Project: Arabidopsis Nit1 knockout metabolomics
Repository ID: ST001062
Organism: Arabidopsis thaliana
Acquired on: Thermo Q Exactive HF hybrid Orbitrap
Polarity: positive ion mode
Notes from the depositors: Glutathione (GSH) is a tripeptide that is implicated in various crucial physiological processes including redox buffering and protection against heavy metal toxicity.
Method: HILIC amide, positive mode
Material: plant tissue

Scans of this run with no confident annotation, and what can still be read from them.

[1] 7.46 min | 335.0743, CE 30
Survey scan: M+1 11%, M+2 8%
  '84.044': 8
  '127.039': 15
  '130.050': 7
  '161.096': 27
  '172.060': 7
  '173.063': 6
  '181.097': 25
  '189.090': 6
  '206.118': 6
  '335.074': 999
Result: Tentative composition C11H20KO9+. This ion alone may not settle the call.

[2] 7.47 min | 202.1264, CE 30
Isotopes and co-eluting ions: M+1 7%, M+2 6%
  '65.006': 84 CH5OS+
  '79.054': 50 C6H7+
  '82.065': 67 C5H8N+
  '93.070': 159 C7H9+
  '96.081': 71 C6H10N+
  '112.037': 69
  '113.021': 64
  '121.101': 71 C9H13+ loss of CH7NOS
  '138.128': 406 C9H16N+ loss of CH4OS
  '202.126': 999 C10H20NOS+ precursor
Result: [M+H]+ of C10H19NOS, probably 9-methanesulfinylnonanenitrile, C[S+]([O-])CCCCCCCCC#N. Likely class: Sulfoxides. (p = 0.77).
Structure candidates for C10H19NOS [M+H]+, most likely first: 9-methanesulfinylnonanenitrile, C[S+]([O-])CCCCCCCCC#N 0.77; something else 0.23

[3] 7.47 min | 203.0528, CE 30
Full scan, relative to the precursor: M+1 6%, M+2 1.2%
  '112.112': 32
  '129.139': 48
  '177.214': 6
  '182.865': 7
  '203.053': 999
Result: Tentative composition C6H12NaO6+. This scan alone may not settle the call.

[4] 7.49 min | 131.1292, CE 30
  '54.083': 22
  '60.056': 421
  '72.081': 999 C4H10N+ loss of CH5N3
  '85.048': 42
  '87.111': 23
  '97.076': 44
  '114.103': 318 C5H12N3+ loss of NH3
  '131.129': 176 C5H15N4+ precursor
Result: Likely Agmatine, N=C(N)NCCCCN or a close isomer (C5H14N4, [M+H]+). Likely class: Organonitrogen compounds. (p = 0.87).
Structure candidates for C5H14N4 [M+H]+, most likely first: Agmatine, N=C(N)NCCCCN 0.47; something else 0.53

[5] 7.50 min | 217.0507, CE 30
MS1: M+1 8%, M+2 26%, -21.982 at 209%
  '95.049': 45 C6H7O+
  '96.053': 52
  '142.996': 134
  '143.999': 215
  '153.052': 154 C6H10NaO3+ loss of CH4OS
  '155.050': 35 C6H12NaOS+ loss of CH2O3
  '160.022': 93
  '161.026': 165 C6H9O3S+ loss of CH5NaO
  '171.045': 527 C6H12NaO2S+ loss of CH2O2
  '217.051': 999 C7H14NaO4S+ precursor
Result: Tentative composition C7H14NaO4S+. (p = 0.57)

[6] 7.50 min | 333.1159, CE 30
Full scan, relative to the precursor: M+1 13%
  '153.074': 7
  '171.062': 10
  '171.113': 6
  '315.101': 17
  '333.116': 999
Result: Tentative composition C12H22NaO9+.

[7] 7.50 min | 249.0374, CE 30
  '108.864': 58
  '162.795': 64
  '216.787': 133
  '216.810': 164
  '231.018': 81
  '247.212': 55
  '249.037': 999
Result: Likely inorganic or metal-containing ion. (p = 0.65)

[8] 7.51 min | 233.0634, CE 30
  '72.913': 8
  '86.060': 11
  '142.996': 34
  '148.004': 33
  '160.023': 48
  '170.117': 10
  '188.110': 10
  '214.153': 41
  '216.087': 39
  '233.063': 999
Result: Ion formula C7H14NaO7+; adduct and structure open. This scan alone may not settle the call. The spectrum may be mixed.

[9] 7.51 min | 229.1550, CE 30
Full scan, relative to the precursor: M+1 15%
  '58.065': 9 C3H8N+
  '60.081': 19 C3H10N+ protonated trimethylamine
  '70.065': 30 C4H8N+ pyrrolinium (proline/pyrrolidine immonium)
  '114.055': 7 C5H8NO2+
  '124.076': 11 C7H10NO+
  '142.086': 90 C7H12NO2+ loss of C4H9NO
  '170.081': 11 C8H12NO3+ loss of C3H9N
  '229.155': 999 C11H21N2O3+ precursor
Result: [M]+ of C11H21N2O3, probably Tmap, CC(C(=O)N1CCCC1C(=O)[O-])[N+](C)(C)C. Likely class: Carboxylic acids and derivatives. (p = 0.71).
Structure candidates for C11H20N2O3 [M]+, most likely first: Tmap, CC(C(=O)N1CCCC1C(=O)[O-])[N+](C)(C)C 0.71; something else 0.29

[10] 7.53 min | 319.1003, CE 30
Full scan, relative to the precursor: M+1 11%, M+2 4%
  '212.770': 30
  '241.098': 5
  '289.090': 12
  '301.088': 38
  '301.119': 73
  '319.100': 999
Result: Ion formula C11H20NaO9+; adduct and structure open. This scan alone may not settle the call.

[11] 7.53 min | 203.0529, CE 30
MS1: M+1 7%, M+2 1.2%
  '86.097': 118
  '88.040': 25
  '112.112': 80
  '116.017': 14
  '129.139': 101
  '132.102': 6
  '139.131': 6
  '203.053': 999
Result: No formula scored well. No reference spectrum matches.

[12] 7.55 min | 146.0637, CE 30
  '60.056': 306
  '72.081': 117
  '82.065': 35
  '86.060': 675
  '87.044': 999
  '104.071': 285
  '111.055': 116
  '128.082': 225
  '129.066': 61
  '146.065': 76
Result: Tentative composition C6H12NOS+. This scan alone may not settle the call. The spectrum may be mixed.

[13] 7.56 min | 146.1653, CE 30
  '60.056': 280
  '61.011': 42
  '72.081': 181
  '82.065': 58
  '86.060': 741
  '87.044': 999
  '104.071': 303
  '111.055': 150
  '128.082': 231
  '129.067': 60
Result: Ion formula C7H20N3+; adduct and structure open. Some main peaks are unassigned, so the spectrum may be mixed. The spectrum may be mixed.

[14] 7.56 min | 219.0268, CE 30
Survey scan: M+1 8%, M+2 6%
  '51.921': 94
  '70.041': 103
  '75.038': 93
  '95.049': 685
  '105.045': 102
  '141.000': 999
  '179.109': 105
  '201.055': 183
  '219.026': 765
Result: Low-mass fragments fit 95.049 C6H7O+. No formula scored well. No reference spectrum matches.

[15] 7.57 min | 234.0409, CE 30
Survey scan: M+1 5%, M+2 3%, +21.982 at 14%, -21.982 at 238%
  '126.053': 108 C4H9NNaO2+
  '130.977': 740 C2H4NaO3S+
  '148.988': 21
  '234.041': 999 C6H13NNaO5S+ precursor
Result: Tentative composition C6H13NNaO5S+. (p = 0.65).
Structure candidates for C6H13NO5S [M+Na]+, most likely first: C[N+](C)(CCS(=O)(=O)O)CC(=O)[O-] (in silico) 0.15; something else 0.85
